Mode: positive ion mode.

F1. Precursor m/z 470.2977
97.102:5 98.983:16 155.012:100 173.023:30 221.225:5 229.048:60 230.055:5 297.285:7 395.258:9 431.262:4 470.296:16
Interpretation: Probably LPG O-16:1, C22H45O8P, as [M+H]+. The selected precursor is its M+1 isotope peak. Retention time: 495 s.

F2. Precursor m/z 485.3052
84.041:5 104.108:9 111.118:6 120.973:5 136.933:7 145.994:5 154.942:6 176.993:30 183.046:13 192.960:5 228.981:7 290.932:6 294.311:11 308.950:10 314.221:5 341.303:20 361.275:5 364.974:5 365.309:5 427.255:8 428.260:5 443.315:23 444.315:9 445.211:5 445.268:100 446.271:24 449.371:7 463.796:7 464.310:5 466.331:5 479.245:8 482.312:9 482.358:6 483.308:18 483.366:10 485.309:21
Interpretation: Small ions: 111.118 C8H15+, 104.108 C5H14NO+. Retention time: 523 s.

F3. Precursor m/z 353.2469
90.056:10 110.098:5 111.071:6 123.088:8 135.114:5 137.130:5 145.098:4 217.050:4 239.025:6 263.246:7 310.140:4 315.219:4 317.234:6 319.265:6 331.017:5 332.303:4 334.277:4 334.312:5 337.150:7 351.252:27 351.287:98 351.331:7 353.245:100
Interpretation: Small ions: 110.098 C7H12N+, 90.056 C3H8NO2+. Retention time: 621 s.

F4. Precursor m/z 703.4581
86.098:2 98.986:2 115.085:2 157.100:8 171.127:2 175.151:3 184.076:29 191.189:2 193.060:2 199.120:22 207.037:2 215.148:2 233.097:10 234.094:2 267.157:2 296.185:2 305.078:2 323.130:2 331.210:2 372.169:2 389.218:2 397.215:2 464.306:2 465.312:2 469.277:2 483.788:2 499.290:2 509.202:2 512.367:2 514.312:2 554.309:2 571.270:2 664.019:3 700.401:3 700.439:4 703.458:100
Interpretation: Small ions: 86.098 C5H12N+. Retention time: 488 s.

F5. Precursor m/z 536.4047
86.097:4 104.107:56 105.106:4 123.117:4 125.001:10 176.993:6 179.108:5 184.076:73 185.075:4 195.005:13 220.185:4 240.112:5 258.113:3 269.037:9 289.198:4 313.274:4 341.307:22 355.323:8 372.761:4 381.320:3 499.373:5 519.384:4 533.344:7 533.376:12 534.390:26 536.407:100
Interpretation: The ion is C28H59NO6P+. This scan alone may not settle the call. Retention time: 538 s.

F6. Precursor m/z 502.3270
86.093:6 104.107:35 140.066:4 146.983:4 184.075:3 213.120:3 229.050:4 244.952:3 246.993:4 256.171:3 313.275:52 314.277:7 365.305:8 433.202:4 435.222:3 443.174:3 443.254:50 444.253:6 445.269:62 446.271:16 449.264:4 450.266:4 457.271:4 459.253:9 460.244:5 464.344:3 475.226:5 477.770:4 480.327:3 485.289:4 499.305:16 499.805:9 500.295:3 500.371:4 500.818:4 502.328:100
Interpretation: Tentatively the lipid LPC O-16:1 (C24H50NO6P, [M+Na]+). This scan alone may not settle the call. Retention time: 474 s.

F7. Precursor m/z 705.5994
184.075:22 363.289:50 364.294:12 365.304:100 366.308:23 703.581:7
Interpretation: Best ion formula, uncertain: C39H82N2O6P+. This scan alone may not settle the call. Retention time: 628 s.

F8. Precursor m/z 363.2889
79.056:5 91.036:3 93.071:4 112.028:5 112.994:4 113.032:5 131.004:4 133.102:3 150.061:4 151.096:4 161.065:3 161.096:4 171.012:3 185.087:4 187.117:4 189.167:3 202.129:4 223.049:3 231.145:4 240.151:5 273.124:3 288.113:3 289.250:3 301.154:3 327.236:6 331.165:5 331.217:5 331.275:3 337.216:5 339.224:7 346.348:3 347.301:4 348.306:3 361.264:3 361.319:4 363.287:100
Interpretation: Small ions: 93.071 C7H9+, 79.056 C6H7+. Retention time: 581 s.

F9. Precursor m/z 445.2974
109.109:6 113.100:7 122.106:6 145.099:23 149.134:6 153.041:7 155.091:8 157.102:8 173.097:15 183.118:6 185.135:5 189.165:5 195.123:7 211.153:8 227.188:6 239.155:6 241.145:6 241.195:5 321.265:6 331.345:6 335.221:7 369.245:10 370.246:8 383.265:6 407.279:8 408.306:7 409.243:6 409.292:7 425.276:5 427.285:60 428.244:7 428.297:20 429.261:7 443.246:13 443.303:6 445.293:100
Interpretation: Best ion formula, uncertain: C27H41O5+. This scan alone may not settle the call. Retention time: 362 s.

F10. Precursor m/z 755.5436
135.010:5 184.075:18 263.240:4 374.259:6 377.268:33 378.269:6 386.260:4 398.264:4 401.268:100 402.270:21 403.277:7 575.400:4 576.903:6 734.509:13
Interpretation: Formula candidates: C39H80O11P+ (score 0.39, explains 90%). Retention time: 557 s.

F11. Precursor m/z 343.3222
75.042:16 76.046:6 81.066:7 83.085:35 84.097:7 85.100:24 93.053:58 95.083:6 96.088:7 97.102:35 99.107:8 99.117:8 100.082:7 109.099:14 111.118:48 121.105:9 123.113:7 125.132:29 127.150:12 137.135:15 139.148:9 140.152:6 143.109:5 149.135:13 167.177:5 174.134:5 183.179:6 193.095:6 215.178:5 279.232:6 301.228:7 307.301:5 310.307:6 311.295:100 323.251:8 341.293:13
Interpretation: Best ion formula, uncertain: C21H43O3+. Retention time: 625 s.

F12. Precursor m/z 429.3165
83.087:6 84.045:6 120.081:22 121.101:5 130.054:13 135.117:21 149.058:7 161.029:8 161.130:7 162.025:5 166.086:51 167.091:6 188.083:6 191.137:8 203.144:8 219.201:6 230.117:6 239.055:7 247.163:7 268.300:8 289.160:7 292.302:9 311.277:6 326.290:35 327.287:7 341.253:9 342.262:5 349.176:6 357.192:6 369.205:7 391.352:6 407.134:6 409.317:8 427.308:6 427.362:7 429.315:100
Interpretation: Small ions: 84.045 C4H6NO+, 83.087 C6H11+. Retention time: 638 s.

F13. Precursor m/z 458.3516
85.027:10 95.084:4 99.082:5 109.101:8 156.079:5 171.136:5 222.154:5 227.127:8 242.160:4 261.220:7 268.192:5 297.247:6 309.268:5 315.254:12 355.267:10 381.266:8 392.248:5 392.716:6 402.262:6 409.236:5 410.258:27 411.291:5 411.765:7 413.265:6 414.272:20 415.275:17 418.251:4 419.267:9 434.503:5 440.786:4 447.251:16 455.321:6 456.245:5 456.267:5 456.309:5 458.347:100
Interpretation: Best ion formula, uncertain: C25H48NO6+. This scan alone may not settle the call. Retention time: 385 s.

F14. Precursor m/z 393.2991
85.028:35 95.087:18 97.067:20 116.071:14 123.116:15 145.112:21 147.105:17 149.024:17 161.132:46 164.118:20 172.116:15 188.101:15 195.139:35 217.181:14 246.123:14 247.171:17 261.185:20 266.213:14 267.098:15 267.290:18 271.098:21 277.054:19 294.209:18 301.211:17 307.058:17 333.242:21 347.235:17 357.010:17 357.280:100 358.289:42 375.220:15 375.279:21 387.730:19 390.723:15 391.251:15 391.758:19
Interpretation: Best ion formula, uncertain: C24H41O4+. Retention time: 416 s.

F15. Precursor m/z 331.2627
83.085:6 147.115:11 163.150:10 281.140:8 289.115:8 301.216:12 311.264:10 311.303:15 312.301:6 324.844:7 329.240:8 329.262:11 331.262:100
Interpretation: Best ion formula, uncertain: C20H36NaO2+. This ion alone may not settle the call. Retention time: 644 s.

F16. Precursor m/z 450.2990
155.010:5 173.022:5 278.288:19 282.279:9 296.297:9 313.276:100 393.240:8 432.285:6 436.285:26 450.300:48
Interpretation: Best ion formula, uncertain: C22H45NO6P+. Retention time: 458 s.

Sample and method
Organism: Mus musculus
MS platform: maXis
Preparation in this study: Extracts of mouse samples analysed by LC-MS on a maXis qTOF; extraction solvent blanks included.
Model: MUP-uPA
Project: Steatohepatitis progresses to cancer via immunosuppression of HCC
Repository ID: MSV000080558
